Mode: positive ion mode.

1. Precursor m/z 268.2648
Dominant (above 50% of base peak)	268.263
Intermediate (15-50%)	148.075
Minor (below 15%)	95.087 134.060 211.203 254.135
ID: Tentative composition C17H34NO+. A better scan would help confirm this. It comes off at 7.1 min.

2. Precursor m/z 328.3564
Dominant (above 50% of base peak)	328.356 [precursor]
Minor (below 15%)	102.091 [C5H12NO+] 104.108 [C5H14NO+] 268.300 [C18H38N+ (loss of C3H8O)] 270.314 [C18H40N+ (loss of C3H6O)] 271.318 282.314 [C19H40N+ (loss of C2H6O)] 312.323 [C20H42NO+ (loss of CH4)]
ID: Ion C21H46NO+, likely [M]+ of C21H46NO; structure open. Likely class: Organonitrogen compounds. (p = 0.91). It comes off at 8.3 min.
Ranked candidates for C21H46NO [M]+: hexadecyl-(3-hydroxypropyl)-dimethylazanium, CCCCCCCCCCCCCCCC[N+](C)(C)CCCO, p=0.17; hexadecyl-(2-methoxyethyl)-dimethylazanium, CCCCCCCCCCCCCCCC[N+](C)(C)CCOC, p=0.04; other, p=0.79

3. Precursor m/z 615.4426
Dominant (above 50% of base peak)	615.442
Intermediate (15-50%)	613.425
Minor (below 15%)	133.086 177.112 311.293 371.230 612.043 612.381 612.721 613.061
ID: Tentative composition C32H64NaO9+. Another ion of the same compound would help confirm this. It comes off at 10.5 min.

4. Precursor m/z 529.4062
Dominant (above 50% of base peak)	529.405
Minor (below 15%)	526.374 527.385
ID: Composition C28H58NaO7+; not identified further. Another ion of the same compound would help confirm this. It comes off at 10.6 min.

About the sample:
Species named by the depositors: Homo sapiens
Acquired on: maXis
Preparation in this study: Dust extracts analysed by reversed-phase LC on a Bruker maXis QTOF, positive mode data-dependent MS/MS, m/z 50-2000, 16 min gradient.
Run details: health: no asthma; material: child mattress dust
Dataset: Mattress Dust
Tags: asthma
